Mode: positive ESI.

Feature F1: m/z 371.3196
57.070 | 27 "C4H9+"; 67.055 | 14 "C5H7+"; 71.087 | 44 "C5H11+"; 73.045 | 9; 74.008 | 13; 101.060 | 33 "C5H9O2+"; 111.045 | 70 "C6H7O2+"; 111.119 | 6; 123.113 | 4; 129.056 | 100; 129.997 | 3; 147.061 | 5; 161.002 | 5; 184.204 | 3; 205.193 | 3; 217.049 | 8; 226.058 | 5; 226.979 | 7; 266.997 | 5; 282.278 | 16; 292.945 | 4; 293.063 | 3; 293.200 | 3; 306.937 | 6; 307.156 | 5; 335.219 | 7; 339.141 | 3; 339.231 | 10
Assignment: The ion is C22H43O4+. A better scan would help confirm this. Eluted at 953 s.

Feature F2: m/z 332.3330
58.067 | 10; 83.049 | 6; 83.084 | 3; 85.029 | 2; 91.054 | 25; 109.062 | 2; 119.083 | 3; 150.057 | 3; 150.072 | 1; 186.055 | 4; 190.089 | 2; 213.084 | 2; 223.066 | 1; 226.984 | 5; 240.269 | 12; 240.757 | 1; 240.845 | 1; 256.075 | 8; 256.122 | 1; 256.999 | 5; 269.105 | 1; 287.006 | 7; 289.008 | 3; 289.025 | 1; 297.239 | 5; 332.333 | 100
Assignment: Tentatively Benzyl-dimethyl-tetradecylammonium, CCCCCCCCCCCCCC[N+](C)(C)Cc1ccccc1 or a related isomer (C23H42N, [M]+). Eluted at 983 s.

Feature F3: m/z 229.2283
58.065 | 3 "C3H8N+ loss of C10H21NO"; 61.040 | 24; 61.081 | 1; 71.086 | 21 "C5H11+ loss of C8H18N2O"; 80.949 | 4; 83.086 | 10 "C6H11+ loss of C7H18N2O"; 84.961 | 9; 85.101 | 7 "C6H13+ loss of C7H16N2O"; 118.128 | 1; 170.947 | 4; 173.133 | 3; 186.224 | 2; 229.226 | 100 "C13H29N2O+ (precursor)"
Assignment: Ion C13H29N2O+, likely [M+H]+ of C13H28N2O; structure open. Eluted at 991 s.
Structure candidates for C13H28N2O [M+H]+, most likely first: dodecylurea, CCCCCCCCCCCCNC(N)=O 10%; none of these 90%

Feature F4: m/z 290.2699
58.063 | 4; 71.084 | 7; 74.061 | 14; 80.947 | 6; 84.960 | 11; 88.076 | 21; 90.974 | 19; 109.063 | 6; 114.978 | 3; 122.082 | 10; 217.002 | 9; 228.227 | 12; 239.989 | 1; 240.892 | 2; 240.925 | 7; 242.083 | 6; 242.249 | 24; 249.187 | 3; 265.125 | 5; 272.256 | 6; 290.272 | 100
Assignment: Unassigned. Eluted at 956 s.

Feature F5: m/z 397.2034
55.018 | 8 "C3H3O+"; 57.034 | 25 "C3H5O+"; 57.071 | 16 "C4H9+"; 84.089 | 10; 90.060 | 7; 91.051 | 6; 95.049 | 25 "C6H7O+"; 101.024 | 40 "C4H5O3+"; 107.085 | 33 "C8H11+"; 111.046 | 10; 119.086 | 53 "C9H11+"; 129.055 | 7 "C6H9O3+"; 130.159 | 11; 133.066 | 58 "C9H9O+"; 133.100 | 13 "C10H13+"; 135.080 | 100 "C9H11O+"; 143.081 | 6; 145.099 | 7; 149.097 | 7 "C10H13O+"; 150.100 | 10; 157.101 | 9 "C12H13+"; 158.191 | 9; 187.005 | 7; 199.112 | 11 "C14H15O+ loss of C10H14O4"; 207.101 | 44 "C12H15O3+ loss of C12H14O2"; 214.251 | 9; 263.130 | 17 "C15H19O4+ loss of C9H10O"; 365.148 | 10
Assignment: Tentative composition C24H29O5+. Eluted at 974 s.
Structure candidates for C24H30O6 [M+H-H2O]+, most likely first: Dimethyldibenzylidene sorbitol, Cc1ccc(C2OC3COC(c4ccc(C)c(C)c4)OC3C(C(O)CO)O2)cc1C 10%; Cc1cc(C)cc(C2OC3COC(c4cc(C)cc(C)c4)OC3C(C(O)CO)O2)c1 3%; none of these 87%

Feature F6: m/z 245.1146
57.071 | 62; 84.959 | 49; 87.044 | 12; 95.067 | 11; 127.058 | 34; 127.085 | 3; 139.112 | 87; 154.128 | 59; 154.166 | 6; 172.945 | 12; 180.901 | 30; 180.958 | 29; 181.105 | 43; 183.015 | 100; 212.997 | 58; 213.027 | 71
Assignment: No annotation. Eluted at 961 s.

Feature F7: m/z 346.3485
58.066 | 14 "C3H8N+"; 68.983 | 2; 80.049 | 3 "C5H6N+"; 85.101 | 2 "C6H13+"; 89.059 | 1; 91.054 | 16 "C7H7+"; 111.084 | 1; 111.093 | 1; 140.916 | 4; 165.081 | 5; 170.889 | 1; 191.021 | 1; 202.129 | 1; 203.112 | 1; 217.000 | 25; 217.073 | 1; 235.010 | 3; 235.065 | 1; 241.075 | 5; 254.286 | 20 "C17H36N+ loss of C7H8"; 255.286 | 1; 266.220 | 1; 271.098 | 1; 291.073 | 5; 311.268 | 1; 328.263 | 2; 328.854 | 1; 346.349 | 100 "C24H44N+ (precursor)"
Assignment: The ion is C24H44N+. Eluted at 946 s.

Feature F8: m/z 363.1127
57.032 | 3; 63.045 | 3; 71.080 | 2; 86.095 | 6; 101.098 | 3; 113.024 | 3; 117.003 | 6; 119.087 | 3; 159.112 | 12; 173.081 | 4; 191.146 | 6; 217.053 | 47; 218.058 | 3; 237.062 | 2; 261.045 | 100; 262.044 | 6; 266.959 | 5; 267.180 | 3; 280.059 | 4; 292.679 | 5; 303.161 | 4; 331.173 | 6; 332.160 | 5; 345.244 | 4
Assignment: Tentative composition C18H20ClN2O4+. A better scan would help confirm this. Much of the strong signal is not assigned to this ion. Eluted at 949 s.

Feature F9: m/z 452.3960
57.069 | 11 "C4H9+"; 60.081 | 5; 71.084 | 5; 81.067 | 6; 82.944 | 3; 85.100 | 11; 89.060 | 69; 107.072 | 6; 123.114 | 4; 129.053 | 4; 133.087 | 58; 151.098 | 9; 186.219 | 4; 203.109 | 7; 221.132 | 5; 239.150 | 100 "C10H23O6+"; 242.285 | 7 "C16H36N+"; 292.903 | 12; 297.228 | 7; 311.262 | 4; 316.186 | 3; 341.894 | 3; 354.977 | 5; 369.876 | 3; 420.128 | 3; 420.246 | 4; 425.156 | 3; 434.343 | 8
Assignment: Tentative composition C24H54NO6+. A better scan would help confirm this. Eluted at 968 s.
Structure candidates for C24H50O6 [M+NH4]+, most likely first: CCCCCCCCCCCCCCOCCOCCOCCOCCOCCO 27%; CCCCCCCOCCOCCOCCOCCOCCOCCCCCCC 7%; none of these 66%

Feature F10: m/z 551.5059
57.071 | 36 "C4H9+"; 67.055 | 12 "C5H7+"; 69.070 | 9 "C5H9+"; 71.084 | 18; 81.070 | 23 "C6H9+"; 83.086 | 26 "C6H11+"; 85.099 | 15; 87.983 | 4; 89.057 | 9; 95.086 | 26 "C7H11+"; 97.103 | 5; 109.101 | 8 "C8H13+"; 111.116 | 5 "C8H15+"; 123.046 | 5; 123.117 | 6 "C9H15+"; 137.133 | 18 "C10H17+"; 149.059 | 9 "C9H9O2+"; 165.155 | 5; 179.113 | 5; 221.225 | 10; 222.947 | 8; 233.069 | 7; 239.237 | 20 "C16H31O+"; 306.249 | 6; 323.181 | 8; 478.332 | 4; 505.308 | 9; 551.505 | 100 "C35H67O4+ (precursor)"
Assignment: Tentative composition C35H67O4+. Eluted at 987 s.

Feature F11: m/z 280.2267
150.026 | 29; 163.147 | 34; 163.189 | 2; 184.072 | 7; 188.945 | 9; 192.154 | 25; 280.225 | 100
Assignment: The ion is C15H31NNaO2+. Another ion of the same compound would help confirm this. Eluted at 994 s.

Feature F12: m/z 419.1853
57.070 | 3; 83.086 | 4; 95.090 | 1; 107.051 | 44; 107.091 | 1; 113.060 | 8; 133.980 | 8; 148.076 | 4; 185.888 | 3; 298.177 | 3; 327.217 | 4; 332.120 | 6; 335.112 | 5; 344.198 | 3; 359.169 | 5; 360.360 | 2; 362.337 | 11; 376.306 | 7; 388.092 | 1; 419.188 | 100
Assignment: Unassigned. Eluted at 973 s.

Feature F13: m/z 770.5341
86.096 | 22 "C5H12N+"; 102.066 | 12; 108.081 | 100 "C7H10N+"; 117.093 | 10; 124.996 | 10; 146.984 | 42 "C4H4O4P+"; 162.960 | 17; 176.990 | 10; 184.073 | 59 "C5H15NO4P+"; 195.004 | 87 "C5H8O6P+"; 200.197 | 9; 240.240 | 11; 398.007 | 11; 441.234 | 12; 478.332 | 43 "C24H49NO6P+"; 517.446 | 16 "C30H61O6+"; 565.515 | 19; 574.494 | 11; 576.505 | 23; 587.505 | 27 "C38H67O4+ loss of C4H10NO5P"; 598.487 | 19 "C38H64NO4+ loss of C4H13O5P"; 670.274 | 12; 697.483 | 9 "C39H70O8P+ loss of C3H7NO"; 711.448 | 39; 711.493 | 47 "C40H72O8P+ loss of C2H5NO"; 731.909 | 9; 756.555 | 17; 757.558 | 11
Assignment: Probably PC 34:4;O, C42H76NO9P, as [M+H]+. Eluted at 982 s.

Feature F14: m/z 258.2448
57.070 | 12 "C4H9+"; 62.061 | 14; 69.071 | 10; 71.084 | 7; 75.105 | 16; 101.009 | 9; 111.081 | 4 "C7H11O+ loss of C8H21NO"; 195.123 | 10; 197.033 | 19; 212.237 | 8 "C14H30N+ loss of CH2O2"; 212.272 | 2; 230.249 | 100 "C14H32NO+ loss of CO"; 240.234 | 40 "C15H30NO+ loss of H2O"; 252.983 | 22; 258.242 | 35 "C15H32NO2+ (precursor)"
Assignment: Ion C15H32NO2+, likely [M+H]+ of C15H31NO2; structure open. Eluted at 994 s.

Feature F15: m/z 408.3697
71.087 | 4 "C5H11+"; 133.086 | 3; 151.093 | 1; 195.124 | 10 "C8H19O5+"; 279.159 | 1; 280.109 | 1; 300.264 | 1; 336.059 | 1; 337.173 | 4; 340.260 | 1; 355.979 | 1; 375.773 | 4; 376.935 | 3; 377.125 | 1; 378.264 | 1; 378.772 | 3; 385.753 | 2; 389.855 | 1; 391.283 | 1; 391.344 | 23 "C22H47O5+ loss of NH3"; 391.655 | 1; 391.783 | 7; 392.284 | 6; 392.658 | 1; 392.785 | 8; 408.371 | 100 "C22H50NO5+ (precursor)"
Assignment: Ion C22H50NO5+, likely [M+NH4]+ of C22H46O5; structure open. Eluted at 967 s.
Structure candidates for C22H46O5 [M+NH4]+, most likely first: 2-[2-[2-(2-tetradecoxyethoxy)ethoxy]ethoxy]ethanol, CCCCCCCCCCCCCCOCCOCCOCCOCCO 39%; none of these 61%

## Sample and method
Sample origin: Mus musculus
Instrument: 6545 Q-TOF LC/MS
Study design: Bronchoalveolar lavage fluid from mice with or without induced acute respiratory distress syndrome was analysed by untargeted metabolomics. ARDS mice were treated with engineered extracellular vesicles carrying IL-10 or IL-4, and compared with sham-treated and LPS-only mice and with healthy controls.
Sample metadata: latitude and longitude as deposited: 40.00 N, 83.02 W; extract: chloroform-methanol-water (1:3:1); material: bronchoalveolar lavage fluid; treatment: LPS, no vesicle treatment; health: ARDS (acute respiratory distress syndrome)
Data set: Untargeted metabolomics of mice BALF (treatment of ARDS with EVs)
